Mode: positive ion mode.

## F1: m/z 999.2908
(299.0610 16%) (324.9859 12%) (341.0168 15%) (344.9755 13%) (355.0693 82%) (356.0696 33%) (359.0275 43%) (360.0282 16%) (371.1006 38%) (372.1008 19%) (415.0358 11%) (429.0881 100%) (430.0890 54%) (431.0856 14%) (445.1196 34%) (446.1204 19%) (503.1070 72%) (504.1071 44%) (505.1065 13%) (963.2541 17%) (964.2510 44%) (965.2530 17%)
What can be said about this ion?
Reads as siloxane background ion. Confidence 0.95. Collision energy 35.

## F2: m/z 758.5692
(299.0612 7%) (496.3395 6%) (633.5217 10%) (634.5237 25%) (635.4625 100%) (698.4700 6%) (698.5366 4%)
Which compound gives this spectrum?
Best ion formula, uncertain: C42H81NO8P+. Collision energy 35.

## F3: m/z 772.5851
(649.5164 100%) [C36H74O7P+] (729.4827 6%)
What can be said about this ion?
Best ion formula, uncertain: C43H83NO8P+. Confidence 0.67. Collision energy 35.

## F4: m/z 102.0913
(58.0651 4%) [C3H8N+] (59.0604 9%) (60.0445 100%) [C2H6NO+] (60.0808 11%) [C3H10N+] (70.0126 20%) (79.0179 44%) (84.0808 5%) [C5H10N+] (87.0679 47%) (88.0232 17%)
Annotation?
Best ion formula, uncertain: C5H12NO+. Confidence 0.75. Collision energy 35.

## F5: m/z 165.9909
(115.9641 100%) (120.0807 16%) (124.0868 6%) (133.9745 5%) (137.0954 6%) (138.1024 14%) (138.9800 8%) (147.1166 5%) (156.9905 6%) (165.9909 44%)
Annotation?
Reads as inorganic or metal-containing ion. Confidence 0.80. Collision energy 35.

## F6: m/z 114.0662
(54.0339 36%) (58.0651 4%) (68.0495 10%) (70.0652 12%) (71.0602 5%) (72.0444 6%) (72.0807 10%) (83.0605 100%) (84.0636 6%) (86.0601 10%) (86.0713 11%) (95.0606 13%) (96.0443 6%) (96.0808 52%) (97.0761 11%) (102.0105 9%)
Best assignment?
Likely formula C4H7N3O ([M+H]+, ion C4H8N3O+). Collision energy 35.

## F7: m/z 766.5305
(247.2043 4%) (291.2305 19%) (335.2567 9%) (623.3625 9%) [C30H55O13+] (624.5053 6%) [C33H70NO9+] (625.5149 12%) (705.4778 6%) [C37H69O12+] (749.5034 100%) [C39H73O13+] (750.5069 22%)
Best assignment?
Likely formula C39H72O13 ([M+NH4]+, ion C39H76NO13+). Confidence 0.78. Collision energy 35.
Possible structures for C39H72O13 [M+NH4]+ (probability): 0.48 CCCCCCCCCc1ccc(OCCOCCOCCOCCOCCOCCOCCOCCOCCOCCOCCOCCO)cc1 | 0.06 CCCCC(CCCC)c1ccc(OCCOCCOCCOCCOCCOCCOCCOCCOCCOCCOCCOCCO)cc1 | 0.04 CCCCCCC(C)(C)c1ccc(OCCOCCOCCOCCOCCOCCOCCOCCOCCOCCOCCOCCO)cc1 | 0.42 not listed

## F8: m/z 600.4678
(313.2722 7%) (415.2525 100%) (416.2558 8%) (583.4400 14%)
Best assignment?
Ion formula C30H66NO10+; adduct and structure open. Collision energy 35.

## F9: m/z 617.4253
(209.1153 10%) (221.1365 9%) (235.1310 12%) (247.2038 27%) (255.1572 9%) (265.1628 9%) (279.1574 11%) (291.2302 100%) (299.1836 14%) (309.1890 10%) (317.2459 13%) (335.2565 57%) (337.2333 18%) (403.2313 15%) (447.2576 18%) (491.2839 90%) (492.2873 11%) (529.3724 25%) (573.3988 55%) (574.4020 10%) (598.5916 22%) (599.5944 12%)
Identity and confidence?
Likely formula C33H60O10 ([M+H]+, ion C33H61O10+). Collision energy 35.

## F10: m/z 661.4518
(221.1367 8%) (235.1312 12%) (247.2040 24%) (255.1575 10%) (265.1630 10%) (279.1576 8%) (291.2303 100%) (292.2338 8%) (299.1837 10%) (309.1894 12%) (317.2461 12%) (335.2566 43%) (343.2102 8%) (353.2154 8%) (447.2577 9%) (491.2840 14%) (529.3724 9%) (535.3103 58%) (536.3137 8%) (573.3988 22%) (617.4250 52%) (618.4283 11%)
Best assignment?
Likely formula C35H64O11 ([M+H]+, ion C35H65O11+). Collision energy 35.

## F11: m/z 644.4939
(415.2529 5%) [C18H39O10+] (459.2791 100%) [C20H43O11+] (460.2824 8%) (486.3499 6%) (500.3654 5%) (627.4655 8%)
Identity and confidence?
Likely formula C32H66O11 ([M+NH4]+, ion C32H70NO11+). Likely class: Organooxygen compounds. Confidence 0.89. Collision energy 35.
Possible structures for C32H66O11 [M+NH4]+ (probability): 0.08 CC(C)CC(C)CC(CC(C)C)OCCOCCOCCOCCOCCOCCOCCOCCOCCOCCO | 0.05 CCCCCCCCCCC(C)OCCOCCOCCOCCOCCOCCOCCOCCOCCOCCO (in silico) | 0.05 CCCCCCCCCCCCOCCOCCOCCOCCOCCOCCOCCOCCOCCOCCO | 0.82 not listed

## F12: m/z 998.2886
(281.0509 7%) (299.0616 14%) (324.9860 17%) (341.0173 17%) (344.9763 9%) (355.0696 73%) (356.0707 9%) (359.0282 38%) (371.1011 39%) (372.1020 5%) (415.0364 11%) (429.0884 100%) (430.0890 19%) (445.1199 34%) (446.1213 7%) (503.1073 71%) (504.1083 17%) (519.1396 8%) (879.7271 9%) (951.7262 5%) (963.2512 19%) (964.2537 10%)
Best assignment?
Reads as siloxane background ion. Confidence 0.95. Collision energy 35.

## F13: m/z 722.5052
(291.2316 12%) [C19H31O2+] (335.2577 6%) [C21H35O3+] (579.3376 8%) [C28H51O12+] (598.4138 7%) (661.4517 5%) [C35H65O11+] (664.4664 7%) (705.4782 100%) [C37H69O12+] (706.4815 20%)
Which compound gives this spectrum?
Best ion formula, uncertain: C37H72NO12+. Confidence 0.51. Collision energy 35.

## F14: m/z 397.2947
(165.0908 5%) [C10H13O2+] (271.1538 100%) [C14H23O5+] (272.1571 9%)
What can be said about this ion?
[M+H]+ of C23H40O5; a weak lead is CCCCCCC(C)(C)c1ccc(OCCOCCOCCOCCO)cc1 or something close to it. Confidence 0.50. Collision energy 35.
Possible structures for C23H40O5 [M+H]+ (probability): 0.38 CCCCCCC(C)(C)c1ccc(OCCOCCOCCOCCO)cc1 | 0.05 CCCC(C)(CC(C)C)c1ccc(OCCOCCOCCOCCO)cc1 | 0.04 CCC(C)CCC(CC)c1ccc(OCCOCCOCCOCCO)cc1 | 0.53 not listed

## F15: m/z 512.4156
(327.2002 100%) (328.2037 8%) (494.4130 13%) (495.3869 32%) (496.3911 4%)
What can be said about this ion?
Likely formula C26H54O8 ([M+NH4]+, ion C26H58NO8+). Collision energy 35.
